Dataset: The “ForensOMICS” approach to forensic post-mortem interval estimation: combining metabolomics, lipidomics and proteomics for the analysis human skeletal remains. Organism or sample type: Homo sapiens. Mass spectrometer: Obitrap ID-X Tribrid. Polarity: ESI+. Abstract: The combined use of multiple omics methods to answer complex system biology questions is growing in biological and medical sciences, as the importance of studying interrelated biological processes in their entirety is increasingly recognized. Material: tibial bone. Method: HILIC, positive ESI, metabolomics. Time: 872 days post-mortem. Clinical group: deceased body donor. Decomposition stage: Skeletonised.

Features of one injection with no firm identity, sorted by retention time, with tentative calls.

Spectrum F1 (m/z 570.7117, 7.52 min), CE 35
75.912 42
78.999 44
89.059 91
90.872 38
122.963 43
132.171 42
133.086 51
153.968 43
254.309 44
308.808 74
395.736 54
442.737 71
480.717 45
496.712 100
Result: Likely inorganic or metal-containing ion.

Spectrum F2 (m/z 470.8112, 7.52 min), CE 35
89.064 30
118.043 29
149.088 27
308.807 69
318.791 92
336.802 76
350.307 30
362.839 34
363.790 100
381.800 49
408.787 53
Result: Likely inorganic or metal-containing ion.

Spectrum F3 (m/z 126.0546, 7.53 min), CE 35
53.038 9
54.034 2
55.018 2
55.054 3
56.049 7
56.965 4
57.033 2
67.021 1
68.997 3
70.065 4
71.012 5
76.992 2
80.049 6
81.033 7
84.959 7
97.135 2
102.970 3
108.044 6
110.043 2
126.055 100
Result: Likely formula C6H7NO2 ([M+H]+, ion C6H8NO2+).
Structure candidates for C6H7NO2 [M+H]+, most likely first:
- 7-methyl-4H-1,4-oxazepin-5-one, CC1=CC(=O)NC=CO1 0.09
- 2-methyl-4H-1,4-oxazepin-5-one, CC1=CNC(=O)C=CO1 0.06
- Cc1occc(=O)c1N (in silico) 0.04
- 2-methyl-1,4-oxazepin-6-ol, CC1=CN=CC(O)=CO1 0.03
- Cc1c(N)occc1=O (in silico) 0.03
- not listed 0.75
Peak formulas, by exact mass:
- 126.055 = C6H8NO2+ (precursor)
- 108.044 = C6H6NO+
- 81.033 = C5H5O+
- 80.049 = C5H6N+
- 71.012 = C3H3O2+
- 70.065 = C4H8N+
- 68.997 = C3HO2+
- 57.033 = C3H5O+
- 56.049 = C3H6N+
- 55.054 = C4H7+
- 55.018 = C3H3O+
- 54.034 = C3H4N+
- 53.038 = C4H5+

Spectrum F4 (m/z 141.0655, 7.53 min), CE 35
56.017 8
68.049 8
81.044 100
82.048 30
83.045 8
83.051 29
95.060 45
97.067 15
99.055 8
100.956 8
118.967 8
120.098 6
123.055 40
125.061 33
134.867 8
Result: [M+H]+ of C6H8N2O2, probably imidazole propionate, O=C(O)CCc1c[nH]cn1. Another ion of the same compound would help confirm this.
Peak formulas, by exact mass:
- 123.055 = C6H7N2O+
- 99.055 = C4H7N2O+
- 95.060 = C5H7N2+
- 81.044 = C4H5N2+ (piece *Cc1c[nH]cn1)
- 68.049 = C4H6N+

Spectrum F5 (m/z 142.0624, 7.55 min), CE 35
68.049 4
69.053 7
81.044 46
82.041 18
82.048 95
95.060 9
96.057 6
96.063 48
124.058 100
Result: No formula scored well. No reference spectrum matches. The spectrum may be mixed.

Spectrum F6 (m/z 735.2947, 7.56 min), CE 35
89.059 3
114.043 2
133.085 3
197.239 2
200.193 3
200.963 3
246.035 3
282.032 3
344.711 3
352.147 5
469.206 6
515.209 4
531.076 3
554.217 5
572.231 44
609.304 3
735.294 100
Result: Tentative composition C34H44N6NaO11+.
Peak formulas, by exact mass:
- 735.294 = C34H44N6NaO11+ (precursor)
- 572.231 = C25H35N5NaO9+
- 352.147 = C14H23N3NaO6+
- 246.035 = C7H8N3O7+
- 200.963 = C4H2NaO8+
- 133.085 = C6H13O3+
- 89.059 = C4H9O2+

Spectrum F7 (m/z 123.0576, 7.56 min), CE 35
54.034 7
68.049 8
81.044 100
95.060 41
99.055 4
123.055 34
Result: Likely formula C6H6N2O ([M+H]+, ion C6H7N2O+).
Structure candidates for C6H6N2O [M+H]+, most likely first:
- 2-Acetylpyrazine, CC(=O)c1cnccn1 0.14
- not listed 0.86
Peak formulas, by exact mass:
- 123.055 = C6H7N2O+ (precursor)
- 95.060 = C5H7N2+
- 81.044 = C4H5N2+
- 68.049 = C4H6N+
- 54.034 = C3H4N+

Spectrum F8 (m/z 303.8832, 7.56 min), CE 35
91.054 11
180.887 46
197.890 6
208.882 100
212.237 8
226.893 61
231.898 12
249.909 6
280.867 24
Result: Likely inorganic or metal-containing ion.

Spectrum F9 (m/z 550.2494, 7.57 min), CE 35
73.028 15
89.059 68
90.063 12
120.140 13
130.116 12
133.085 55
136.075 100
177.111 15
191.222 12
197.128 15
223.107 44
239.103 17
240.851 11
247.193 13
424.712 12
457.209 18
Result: Likely formula C25H35N5O9 ([M+H]+, ion C25H36N5O9+). Class: Polypeptides. The spectrum may be mixed.
Peak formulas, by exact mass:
- 247.193 = C16H25NO+•
- 239.103 = C11H15N2O4+
- 223.107 = C11H15N2O3+
- 197.128 = C10H17N2O2+
- 177.111 = C8H17O4+
- 136.075 = C8H10NO+
- 133.085 = C6H13O3+
- 89.059 = C4H9O2+
- 73.028 = C3H5O2+

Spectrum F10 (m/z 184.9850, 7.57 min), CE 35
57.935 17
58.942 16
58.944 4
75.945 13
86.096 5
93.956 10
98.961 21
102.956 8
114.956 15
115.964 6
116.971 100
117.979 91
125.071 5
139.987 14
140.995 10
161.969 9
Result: Likely inorganic or metal-containing ion.

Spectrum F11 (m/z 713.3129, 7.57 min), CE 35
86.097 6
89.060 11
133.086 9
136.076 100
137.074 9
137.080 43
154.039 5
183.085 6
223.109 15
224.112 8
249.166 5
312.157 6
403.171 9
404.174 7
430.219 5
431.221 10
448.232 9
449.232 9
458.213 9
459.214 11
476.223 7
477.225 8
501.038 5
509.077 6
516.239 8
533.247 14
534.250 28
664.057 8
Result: No formula scored well. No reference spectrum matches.

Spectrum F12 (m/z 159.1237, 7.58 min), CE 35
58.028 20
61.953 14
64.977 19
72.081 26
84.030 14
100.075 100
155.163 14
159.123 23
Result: Tentative composition C6H15N4O+.
Structure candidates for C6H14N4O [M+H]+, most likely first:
- 2-[(4S)-4-amino-5-oxopentyl]guanidine, N=C(N)NCCCC(N)C=O 0.06
- CCCC(NC=O)NC(=N)N (in silico) 0.05
- 4-(diaminomethylideneamino)-N-methylbutanamide, CNC(=O)CCCN=C(N)N 0.04
- not listed 0.85
Peak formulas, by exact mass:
- 159.123 = C6H15N4O+ (precursor)
- 100.075 = C5H10NO+
- 72.081 = C4H10N+
- 58.028 = C2H4NO+

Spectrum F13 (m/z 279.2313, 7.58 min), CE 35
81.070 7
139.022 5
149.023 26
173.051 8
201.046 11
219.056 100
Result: Tentative composition C18H31O2+. Another ion of the same compound would help confirm this. Much of the strong signal is not assigned to this ion. The spectrum may be mixed.

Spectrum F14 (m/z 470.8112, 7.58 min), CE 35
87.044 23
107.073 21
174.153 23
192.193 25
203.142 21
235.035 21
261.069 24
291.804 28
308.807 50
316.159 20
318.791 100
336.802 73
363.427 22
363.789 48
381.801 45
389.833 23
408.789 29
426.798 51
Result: Likely inorganic or metal-containing ion.

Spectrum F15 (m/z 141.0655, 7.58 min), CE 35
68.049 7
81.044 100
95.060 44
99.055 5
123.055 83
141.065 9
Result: Tentatively imidazole propionate, O=C(O)CCc1c[nH]cn1 (C6H8N2O2, [M+H]+). Class: Azoles.
Structure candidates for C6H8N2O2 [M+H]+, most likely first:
- imidazole propionate, O=C(O)CCc1c[nH]cn1 0.53
- 2-(1,2-dihydropyrazin-2-yl)acetic acid, O=C(O)CC1C=NC=CN1 0.05
- not listed 0.42
Peak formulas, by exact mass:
- 141.065 = C6H9N2O2+ (precursor)
- 123.055 = C6H7N2O+
- 99.055 = C4H7N2O+
- 95.060 = C5H7N2+
- 81.044 = C4H5N2+
- 68.049 = C4H6N+

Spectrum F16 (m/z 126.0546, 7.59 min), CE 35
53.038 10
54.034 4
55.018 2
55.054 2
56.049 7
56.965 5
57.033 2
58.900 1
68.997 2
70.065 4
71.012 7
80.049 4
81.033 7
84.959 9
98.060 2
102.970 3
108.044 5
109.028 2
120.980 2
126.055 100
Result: Likely formula C6H7NO2 ([M+H]+, ion C6H8NO2+).
Structure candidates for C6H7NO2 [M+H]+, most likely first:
- 7-methyl-4H-1,4-oxazepin-5-one, CC1=CC(=O)NC=CO1 0.09
- 2-methyl-4H-1,4-oxazepin-5-one, CC1=CNC(=O)C=CO1 0.06
- Cc1occc(=O)c1N (in silico) 0.04
- 2-methyl-1,4-oxazepin-6-ol, CC1=CN=CC(O)=CO1 0.03
- Cc1c(N)occc1=O (in silico) 0.03
- not listed 0.75
Peak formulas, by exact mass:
- 126.055 = C6H8NO2+ (precursor)
- 109.028 = C6H5O2+
- 108.044 = C6H6NO+
- 98.060 = C5H8NO+
- 81.033 = C5H5O+
- 80.049 = C5H6N+
- 71.012 = C3H3O2+
- 70.065 = C4H8N+
- 68.997 = C3HO2+
- 57.033 = C3H5O+
- 56.049 = C3H6N+
- 55.054 = C4H7+
- 55.018 = C3H3O+
- 54.034 = C3H4N+
- 53.038 = C4H5+

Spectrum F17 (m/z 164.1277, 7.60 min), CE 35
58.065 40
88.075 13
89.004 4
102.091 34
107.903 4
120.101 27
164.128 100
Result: [M]+ of C7H18NO3, probably tris(2-hydroxyethyl)-methylazanium, C[N+](CCO)(CCO)CCO. Class: Organonitrogen compounds.
Structure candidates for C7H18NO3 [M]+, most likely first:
- tris(2-hydroxyethyl)-methylazanium, C[N+](CCO)(CCO)CCO 0.75
- not listed 0.25
Peak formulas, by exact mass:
- 164.128 = C7H18NO3+ (precursor)
- 120.101 = C5H14NO2+
- 102.091 = C5H12NO+
- 88.075 = C4H10NO+
- 58.065 = C3H8N+

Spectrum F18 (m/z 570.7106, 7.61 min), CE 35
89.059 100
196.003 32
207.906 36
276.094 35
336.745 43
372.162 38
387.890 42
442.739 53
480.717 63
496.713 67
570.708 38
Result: Likely inorganic or metal-containing ion.

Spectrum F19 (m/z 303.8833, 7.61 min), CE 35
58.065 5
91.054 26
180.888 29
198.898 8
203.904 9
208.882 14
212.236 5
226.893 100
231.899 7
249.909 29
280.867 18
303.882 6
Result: Likely inorganic or metal-containing ion.
